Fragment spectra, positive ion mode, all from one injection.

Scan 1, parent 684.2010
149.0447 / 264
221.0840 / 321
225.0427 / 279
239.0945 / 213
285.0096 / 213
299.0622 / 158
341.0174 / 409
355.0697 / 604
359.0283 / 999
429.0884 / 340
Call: Reads as siloxane background ion. (p = 0.95). Eluted at 1.2 min.

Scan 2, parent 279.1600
95.0853 / 279 C7H11+ loss of C9H12O4
109.1012 / 273 C8H13+ loss of C8H10O4
121.1020 / 264 C9H13+ loss of C7H10O4
149.0234 / 999 C8H5O3+ loss of C8H18O
151.1495 / 116
162.9308 / 154
170.9253 / 126
218.9358 / 207
233.7486 / 118
275.8772 / 122
Call: C16H23O4+; most likely C16H22O4 as [M+H]+. No structure assigned. (p = 0.88). Eluted at 1.3 min.
Candidates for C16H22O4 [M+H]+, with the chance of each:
  Dibutyl phthalate, CCCCOC(=O)c1ccccc1C(=O)OCCCC, p=0.13
  other, p=0.87

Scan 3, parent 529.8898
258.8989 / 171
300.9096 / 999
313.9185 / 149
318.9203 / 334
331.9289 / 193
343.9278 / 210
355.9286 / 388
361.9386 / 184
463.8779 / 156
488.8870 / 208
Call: Reads as inorganic or metal-containing ion. (p = 0.80). Eluted at 1.7 min.

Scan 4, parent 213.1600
96.0809 / 47 C6H10N+ loss of C5H11NO2
98.0965 / 349 C6H12N+ loss of C5H9NO2
112.1122 / 340 C7H14N+ loss of C4H7NO2
138.1277 / 189 C9H16N+ loss of C2H5NO2
153.1386 / 794 C9H17N2+ loss of C2H4O2
177.1640 / 37
213.1596 / 999 C11H21N2O2+ precursor
Call: C11H21N2O2+; most likely C11H20N2O2 as [M+H]+. No structure assigned. (p = 0.89). Eluted at 1.7 min.

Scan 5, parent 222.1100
91.0543 / 19 C7H7+ loss of C5H9NO3
119.0493 / 131 C8H7O+ loss of C4H9NO2
135.0441 / 19 C8H7O2+ loss of C4H9NO
163.0389 / 51 C9H7O3+ loss of C3H9N
163.0756 / 77 C10H11O2+ loss of C2H5NO
170.9256 / 17
178.1228 / 320 C11H16NO+ loss of CO2
204.1388 / 32
222.1126 / 999 C12H16NO3+ precursor
Call: C12H16NO3+; most likely C12H15NO3 as [M+H]+. No structure assigned. (p = 0.87). Eluted at 1.8 min.

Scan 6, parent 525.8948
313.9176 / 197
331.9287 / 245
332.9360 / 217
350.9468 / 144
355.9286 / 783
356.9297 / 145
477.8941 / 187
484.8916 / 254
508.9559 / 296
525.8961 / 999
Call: Reads as inorganic or metal-containing ion. (p = 0.80). Eluted at 1.8 min.

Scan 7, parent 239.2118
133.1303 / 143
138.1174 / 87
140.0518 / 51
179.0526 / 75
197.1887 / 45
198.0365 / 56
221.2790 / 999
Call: The ion is C14H27N2O+. This scan alone may not settle the call. Much of the strong signal is not assigned to this ion. Eluted at 1.9 min.

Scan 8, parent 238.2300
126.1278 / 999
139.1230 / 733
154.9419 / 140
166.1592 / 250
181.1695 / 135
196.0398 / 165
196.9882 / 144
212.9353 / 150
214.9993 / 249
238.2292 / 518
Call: Formula: undetermined. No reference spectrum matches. Eluted at 2.0 min.

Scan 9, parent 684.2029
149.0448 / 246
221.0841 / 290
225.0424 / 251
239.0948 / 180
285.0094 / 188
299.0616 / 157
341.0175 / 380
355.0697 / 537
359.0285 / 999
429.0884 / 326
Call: Reads as siloxane background ion. (p = 0.95). Eluted at 2.2 min.

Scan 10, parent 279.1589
95.0856 / 253 C7H11+ loss of C9H12O4
109.1006 / 251 C8H13+ loss of C8H10O4
123.0802 / 208 C8H11O+ loss of C8H12O3
135.1158 / 154 C10H15+ loss of C6H8O4
149.0232 / 999 C8H5O3+ loss of C8H18O
173.1326 / 133 C13H17+ loss of C3H6O4
200.9529 / 151
218.9340 / 210
252.9258 / 260
261.2193 / 195
Call: C16H23O4+; most likely C16H22O4 as [M+H]+. No structure assigned. Class: Benzene and substituted derivatives. (p = 0.86). Eluted at 2.3 min.
Candidates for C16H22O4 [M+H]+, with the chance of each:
  Dibutyl phthalate, CCCCOC(=O)c1ccccc1C(=O)OCCCC, p=0.13
  Octyl hydrogen phthalate, CCCCCCCCOC(=O)c1ccccc1C(=O)O, p=0.03
  other, p=0.84

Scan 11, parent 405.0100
97.0285 / 999 C5H5O2+
102.9221 / 49
169.7937 / 45
202.1074 / 100
213.9244 / 56
276.0695 / 49
310.1948 / 48
325.1339 / 66
368.4362 / 45
Call: Tentatively Uridine 5'-diphosphate, O=c1ccn(C2OC(COP(=O)(O)OP(=O)(O)O)C(O)C2O)c(=O)[nH]1 (C9H14N2O12P2, [M+H]+). Class: Pyrimidine nucleotides. (p = 0.65). Eluted at 2.6 min.
Candidates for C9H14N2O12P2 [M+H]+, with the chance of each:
  Uridine 5'-diphosphate, O=c1ccn(C2OC(COP(=O)(O)OP(=O)(O)O)C(O)C2O)c(=O)[nH]1, p=0.65
  O=c1ccn(C2OC(COP(=O)(O)O)C(OP(=O)(O)O)C2O)c(=O)[nH]1, p=0.05
  other, p=0.30

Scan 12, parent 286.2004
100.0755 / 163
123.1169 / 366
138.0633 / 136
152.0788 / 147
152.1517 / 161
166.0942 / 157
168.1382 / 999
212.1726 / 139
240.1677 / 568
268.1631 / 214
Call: The ion is C15H28NO4+. This scan alone may not settle the call. Eluted at 2.8 min.

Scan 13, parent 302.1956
102.0915 / 375 C5H12NO+
123.1169 / 102 C9H15+ loss of C6H13NO5
146.1173 / 22 C7H16NO2+ loss of C8H12O3
162.0762 / 17 C6H12NO4+ loss of C9H16O
202.1071 / 72 C9H16NO4+ loss of C6H12O
302.1964 / 999 C15H28NO5+ precursor
Call: Tentatively CC1(C)CC(OC(=O)CCC(=O)O)CC(C)(C)N1CCO or a related isomer (C15H27NO5, [M+H]+). (p = 0.50). Eluted at 2.8 min.
Candidates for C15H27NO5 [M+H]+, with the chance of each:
  CC1(C)CC(O)CC(C)(C)N1CCOC(=O)CCC(=O)O, p=0.30
  CC1(C)CC(OC(=O)CCC(=O)O)CC(C)(C)N1CCO, p=0.30
  other, p=0.40

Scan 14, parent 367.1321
90.0552 / 96 C3H8NO2+
114.0373 / 70 C5H8NS+
116.0708 / 88 C5H10NO2+
160.0428 / 999 C6H10NO2S+ from *C1NC(C(=O)O)C(C)(C)S1
176.0707 / 67 C10H10NO2+ loss of C7H13NO3S
203.0815 / 55 C11H11N2O2+ loss of C6H12O3S
217.0642 / 487
220.0427 / 200 C11H10NO2S+ loss of C6H13NO3
234.0582 / 85 C12H12NO2S+ loss of C5H11NO3
335.1064 / 194 C16H19N2O4S+ loss of CH4O
Call: [M+H]+ of C17H22N2O5S, probably COC(=O)C(NC(=O)Cc1ccccc1)C1NC(C(=O)O)C(C)(C)S1. Class: Carboxylic acids and derivatives. (p = 0.72). Eluted at 2.9 min.
Candidates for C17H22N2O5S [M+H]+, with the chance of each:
  COC(=O)C(NC(=O)Cc1ccccc1)C1NC(C(=O)O)C(C)(C)S1, p=0.72
  other, p=0.28

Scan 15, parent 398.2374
99.0447 / 20 C5H7O2+
103.0390 / 128 C4H7O3+
126.0221 / 63
133.0863 / 40 C6H13O3+
155.0705 / 21 C8H11O3+
160.0967 / 144 C7H14NO3+
209.0783 / 33
257.1375 / 25
266.1071 / 44
398.2422 / 999 C17H36NO9+ precursor
Call: Best ion formula, uncertain: C17H36NO9+. This ion alone may not settle the call. (p = 0.64). Eluted at 3.2 min.

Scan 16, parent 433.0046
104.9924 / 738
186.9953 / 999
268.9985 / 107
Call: Likely salt cluster ion: C10H15O10Na6+. (p = 0.87). Eluted at 3.3 min.

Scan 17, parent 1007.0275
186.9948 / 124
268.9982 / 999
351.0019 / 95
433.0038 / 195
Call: Likely salt cluster ion: C24H36O24Na13+. (p = 0.54). Eluted at 3.3 min.

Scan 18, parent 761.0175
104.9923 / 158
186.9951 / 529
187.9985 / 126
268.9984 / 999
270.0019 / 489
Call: Likely salt cluster ion: C18H27O18Na10+. (p = 0.63). Eluted at 3.3 min.

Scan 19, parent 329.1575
123.0417 / 499 C5H8NaO2+
125.0210 / 113 C4H6NaO3+
137.0573 / 373 C6H10NaO2+ loss of C8H16O5
138.0651 / 121
164.9204 / 723
181.0833 / 274 C8H14NaO3+ loss of C6H12O4
183.0627 / 786 C7H12NaO4+ loss of C7H14O3
197.0782 / 880 C8H14NaO4+ loss of C6H12O3
255.1202 / 999 C11H20NaO5+ loss of C3H6O2
329.1577 / 877 C14H26NaO7+ precursor
Call: C14H26NaO7+; most likely C14H26O7 as [M+Na]+. No structure assigned. (p = 0.72). Eluted at 3.4 min.

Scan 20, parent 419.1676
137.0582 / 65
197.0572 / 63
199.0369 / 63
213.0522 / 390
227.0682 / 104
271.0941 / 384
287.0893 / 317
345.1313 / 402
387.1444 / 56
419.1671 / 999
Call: Losses from the precursor: CH4O to 387.1444. Formula candidates: C20H28NaO8+, score 0.14. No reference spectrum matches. Eluted at 3.4 min.

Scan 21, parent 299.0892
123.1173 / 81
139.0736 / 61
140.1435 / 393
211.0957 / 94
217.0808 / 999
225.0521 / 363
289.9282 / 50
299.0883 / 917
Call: Formula candidates: C13H19N2O2S2+, score 0.09. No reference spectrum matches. Eluted at 3.4 min.

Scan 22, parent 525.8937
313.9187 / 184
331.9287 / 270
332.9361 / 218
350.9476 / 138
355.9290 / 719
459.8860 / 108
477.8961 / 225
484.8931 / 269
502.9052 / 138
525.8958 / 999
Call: Reads as inorganic or metal-containing ion. (p = 0.80). Eluted at 3.5 min.

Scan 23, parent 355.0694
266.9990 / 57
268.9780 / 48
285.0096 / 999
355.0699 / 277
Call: Reads as siloxane background ion. (p = 0.95). Eluted at 3.7 min.

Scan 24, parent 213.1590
96.0810 / 103 C6H10N+ loss of C5H11NO2
98.0966 / 370 C6H12N+ loss of C5H9NO2
112.1122 / 118 C7H14N+ loss of C4H7NO2
114.0916 / 53 C6H12NO+ loss of C5H9NO
123.1170 / 62 C9H15+ loss of C2H6N2O2
138.1278 / 459 C9H16N+ loss of C2H5NO2
140.1070 / 85 C8H14NO+ loss of C3H7NO
153.1387 / 349 C9H17N2+ loss of C2H4O2
196.1695 / 73
213.1594 / 999 C11H21N2O2+ precursor
Call: Best ion formula, uncertain: C11H21N2O2+. (p = 0.73). Eluted at 3.9 min.

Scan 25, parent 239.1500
123.1169 / 180 C9H15+ loss of CH8O6
133.0860 / 999 C6H13O3+ loss of C4H10O3
140.1435 / 62
151.0964 / 85 C6H15O4+ loss of C4H8O2
163.0728 / 68
166.0861 / 107
177.1121 / 131 C8H17O4+ loss of C2H6O2
195.1222 / 70 C8H19O5+ loss of C2H4O
207.0738 / 68
239.1497 / 302 C10H23O6+ precursor
Call: Tentatively pentaethylene glycol, OCCOCCOCCOCCOCCO (C10H22O6, [M+H]+). This scan alone may not settle the call. (p = 0.67). Eluted at 3.9 min.
Candidates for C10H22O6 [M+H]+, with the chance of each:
  pentaethylene glycol, OCCOCCOCCOCCOCCO, p=0.67
  other, p=0.33

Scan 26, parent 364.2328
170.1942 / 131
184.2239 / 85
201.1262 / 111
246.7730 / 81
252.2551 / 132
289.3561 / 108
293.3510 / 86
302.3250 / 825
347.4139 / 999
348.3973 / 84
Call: Best ion formula, uncertain: C17H34NO7+. This scan alone may not settle the call. Much of the strong signal is not assigned to this ion. Eluted at 4.1 min.

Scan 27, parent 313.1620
123.0418 / 163 C5H8NaO2+ loss of C9H18O4
138.0653 / 106
181.0836 / 999 C8H14NaO3+ loss of C6H12O3
183.0628 / 414 C7H12NaO4+ loss of C7H14O2
195.0990 / 126 C9H16NaO3+ loss of C5H10O3
255.1205 / 150 C11H20NaO5+ loss of C3H6O
313.1624 / 695 C14H26NaO6+ precursor
Call: C14H26NaO6+; most likely C14H26O6 as [M+Na]+. No structure assigned. (p = 0.88). Eluted at 4.1 min.

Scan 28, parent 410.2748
95.0858 / 285 C7H11+
97.0648 / 999 C6H9O+
99.0442 / 405 C5H7O2+
101.0599 / 471 C5H9O2+
113.0598 / 283 C6H9O2+
115.0754 / 267 C6H11O2+
123.0805 / 578 C8H11O+
125.0598 / 178 C7H9O2+
131.0702 / 571 C6H11O3+
141.0909 / 357 C8H13O2+
Call: C19H40NO8+; most likely C19H36O8 as [M+NH4]+. No structure assigned. (p = 0.90). Eluted at 4.1 min.

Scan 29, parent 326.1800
133.0498 / 178 C5H9O4+ loss of C8H19NO4
133.0861 / 999 C6H13O3+ loss of C7H15NO5
177.0759 / 58 C7H13O5+ loss of C6H15NO3
177.1122 / 146 C8H17O4+ loss of C5H11NO4
221.1021 / 405 C9H17O6+ loss of C4H11NO2
221.1387 / 112 C10H21O5+ loss of C3H7NO3
309.1547 / 370 C13H25O8+ loss of NH3
326.1815 / 699 C13H28NO8+ precursor
Call: Tentatively 1,3,6,9,12,15,18-heptaoxacycloicosan-2-one, O=C1OCCOCCOCCOCCOCCOCCO1 (C13H24O8, [M+NH4]+). (p = 0.70). Eluted at 4.2 min.
Candidates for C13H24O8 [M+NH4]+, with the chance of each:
  1,3,6,9,12,15,18-heptaoxacycloicosan-2-one, O=C1OCCOCCOCCOCCOCCOCCO1, p=0.70
  1,4,7,10,13,16-hexaoxacyclooctadecane-2-carboxylic acid, O=C(O)C1COCCOCCOCCOCCOCCO1, p=0.05
  other, p=0.25

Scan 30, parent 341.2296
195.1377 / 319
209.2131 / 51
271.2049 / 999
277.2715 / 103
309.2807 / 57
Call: Formula candidates: C19H33O5+, score 0.20. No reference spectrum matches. Eluted at 4.2 min.

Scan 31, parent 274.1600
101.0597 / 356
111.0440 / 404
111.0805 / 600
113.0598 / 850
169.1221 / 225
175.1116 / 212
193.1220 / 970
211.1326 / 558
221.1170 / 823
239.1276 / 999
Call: Formula: undetermined. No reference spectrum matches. Eluted at 4.2 min.

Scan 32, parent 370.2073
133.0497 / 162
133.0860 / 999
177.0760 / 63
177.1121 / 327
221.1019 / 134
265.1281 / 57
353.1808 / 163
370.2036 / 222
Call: Losses from the precursor: NH3 to 353.1808. Formula candidates: C15H32NO9+, score 0.66. Top candidate: [M+NH4]+ of C15H28O9. Assuming C15H32NO9+: fragment formulas: 353.1808 C15H29O9+, 265.1281 C11H21O7+, 221.1019 C9H17O6+, 177.1121 C8H17O4+, 177.0760 C7H13O5+, 133.0860 C6H13O3+, 133.0497 C5H9O4+. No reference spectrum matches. Eluted at 4.2 min.

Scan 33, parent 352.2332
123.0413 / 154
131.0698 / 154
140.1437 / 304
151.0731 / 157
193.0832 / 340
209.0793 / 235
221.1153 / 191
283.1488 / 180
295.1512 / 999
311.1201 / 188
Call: The ion is C16H34NO7+. This scan alone may not settle the call. Much of the strong signal is not assigned to this ion. Eluted at 4.3 min.

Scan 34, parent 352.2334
95.0856 / 235 C7H11+
97.0650 / 668 C6H9O+
99.0442 / 259 C5H7O2+
101.0600 / 434 C5H9O2+
111.0805 / 253 C7H11O+
113.0598 / 999 C6H9O2+
123.0808 / 273 C8H11O+
131.0705 / 567 C6H11O3+
179.1069 / 140 C11H15O2+ loss of C5H19NO5
352.2355 / 255 C16H34NO7+ precursor
Call: C16H34NO7+; most likely C16H30O7 as [M+NH4]+. No structure assigned. (p = 0.87). Eluted at 4.3 min.

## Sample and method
Species: Homo sapiens
MS platform: LTQ Orbitrap Velos
Treatment: icMERS-CoV infection
Time: 36 h
Method: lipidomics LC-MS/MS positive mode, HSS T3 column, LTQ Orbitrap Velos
Material: primary human airway epithelial cells
Data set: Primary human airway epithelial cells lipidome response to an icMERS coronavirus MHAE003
